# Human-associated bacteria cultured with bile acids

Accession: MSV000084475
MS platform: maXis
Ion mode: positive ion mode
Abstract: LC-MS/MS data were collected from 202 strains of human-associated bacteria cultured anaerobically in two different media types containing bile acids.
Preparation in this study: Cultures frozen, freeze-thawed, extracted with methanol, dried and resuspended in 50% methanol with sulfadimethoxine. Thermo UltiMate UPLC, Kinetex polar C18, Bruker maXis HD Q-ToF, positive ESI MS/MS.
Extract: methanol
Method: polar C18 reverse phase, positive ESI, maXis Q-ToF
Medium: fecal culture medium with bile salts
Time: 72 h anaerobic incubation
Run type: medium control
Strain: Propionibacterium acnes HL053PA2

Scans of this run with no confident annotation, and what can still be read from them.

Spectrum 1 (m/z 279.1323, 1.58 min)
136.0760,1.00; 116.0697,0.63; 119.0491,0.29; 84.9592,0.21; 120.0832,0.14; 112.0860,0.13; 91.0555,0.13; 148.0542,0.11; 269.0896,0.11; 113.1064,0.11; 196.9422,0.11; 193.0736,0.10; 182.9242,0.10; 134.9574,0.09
Ion C14H19N2O4+, likely [M+H]+ of C14H18N2O4; structure open. This scan alone may not settle the call.
Peaks:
- 113.1064 C6H13N2+
- 116.0697 C5H10NO2+
- 119.0491 C8H7O+
- 136.0760 C8H10NO+
- 193.0736 C10H11NO3+•

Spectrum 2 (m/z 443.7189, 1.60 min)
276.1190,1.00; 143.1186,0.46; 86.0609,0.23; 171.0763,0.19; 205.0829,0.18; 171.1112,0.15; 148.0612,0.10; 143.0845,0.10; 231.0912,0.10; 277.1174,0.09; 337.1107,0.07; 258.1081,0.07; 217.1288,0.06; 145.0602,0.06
Fragments with one fitting formula: 171.0763 C7H11N2O3+, 145.0602 C5H9N2O3+, 143.1186 C7H15N2O+, 86.0609 C4H8NO+. No formula scored well. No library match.

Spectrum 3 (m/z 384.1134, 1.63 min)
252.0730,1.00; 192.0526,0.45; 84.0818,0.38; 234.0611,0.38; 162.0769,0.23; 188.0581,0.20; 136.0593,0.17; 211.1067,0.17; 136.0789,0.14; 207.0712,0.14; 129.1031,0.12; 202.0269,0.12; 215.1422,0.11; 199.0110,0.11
Tentatively S-N6-succinyladenosine, O=C(O)CC(Nc1ncnc2c1ncn2C1OC(CO)C(O)C1O)C(=O)O (C14H17N5O8, [M+H]+).
Possible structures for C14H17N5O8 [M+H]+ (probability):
- 0.51 S-N6-succinyladenosine, O=C(O)CC(Nc1ncnc2c1ncn2C1OC(CO)C(O)C1O)C(=O)O
- 0.49 none of these
Peaks:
- 129.1031 C6H13N2O+
- 188.0581 C10H8N2O2+•
- 199.0110 C7H5NO6+•
- 207.0712 C5H11N4O5+
- 211.1067 C10H15N2O3+
- 252.0730 C9H10N5O4+
